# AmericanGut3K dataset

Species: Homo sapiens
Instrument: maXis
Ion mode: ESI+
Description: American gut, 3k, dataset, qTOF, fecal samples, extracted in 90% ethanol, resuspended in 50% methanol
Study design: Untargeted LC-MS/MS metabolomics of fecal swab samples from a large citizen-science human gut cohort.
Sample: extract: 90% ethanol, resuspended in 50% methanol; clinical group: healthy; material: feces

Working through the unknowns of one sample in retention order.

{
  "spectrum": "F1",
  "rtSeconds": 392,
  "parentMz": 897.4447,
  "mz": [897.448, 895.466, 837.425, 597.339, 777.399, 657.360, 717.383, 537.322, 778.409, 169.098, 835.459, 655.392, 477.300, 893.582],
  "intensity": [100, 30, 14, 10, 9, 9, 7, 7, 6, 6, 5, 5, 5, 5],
  "ann": ["precursor", "", "", "C33H50NaO8+", "C39H62NaO14+", "C35H54NaO10+", "C37H58NaO12+", "C24H50NaO11+", "", "", "", "", "", ""]
}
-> Ion formula probably C43H70NaO18+. This ion alone may not settle the call. (p = 0.78)

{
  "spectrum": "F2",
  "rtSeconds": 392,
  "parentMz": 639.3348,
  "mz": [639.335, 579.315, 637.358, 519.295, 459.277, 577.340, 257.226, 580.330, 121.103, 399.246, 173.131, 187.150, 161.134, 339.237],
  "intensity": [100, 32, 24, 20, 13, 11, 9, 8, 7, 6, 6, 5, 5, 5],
  "ann": ["precursor", "", "", "", "C20H43O11+", "", "C19H29+", "", "", "", "C13H17+", "", "", "C16H35O7+"]
}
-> Ion formula probably C31H52NaO12+. (p = 0.58).
Ranked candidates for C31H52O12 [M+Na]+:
- 0.07 CCCCCCCCCCCCCC(=O)OCC(O)CC1OC(COC(C)=O)C(OC(C)=O)C(OC(C)=O)C1OC(C)=O
- 0.03 COC1CCC(C)(OC(C)=O)C2OC(CC1(C)OC1OC(CO)C(O)C(O)C1O)C1C2C(C(C)C)CCC1(C)OC(C)=O (in silico)
- 0.90 other

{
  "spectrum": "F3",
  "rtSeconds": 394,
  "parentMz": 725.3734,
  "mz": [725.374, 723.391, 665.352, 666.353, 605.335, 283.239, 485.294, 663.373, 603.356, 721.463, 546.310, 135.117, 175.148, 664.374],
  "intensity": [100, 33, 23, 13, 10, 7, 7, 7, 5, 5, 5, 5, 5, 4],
  "ann": ["precursor", "", "", "", "C33H49O10+", "", "C22H45O11+", "C34H56NaO11+", "C27H55O14+", "", "", "C10H15+", "C13H19+", "C34H57NaO11+•"]
}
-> Ion formula probably C35H58NaO14+. This scan alone may not settle the call. (p = 0.79)
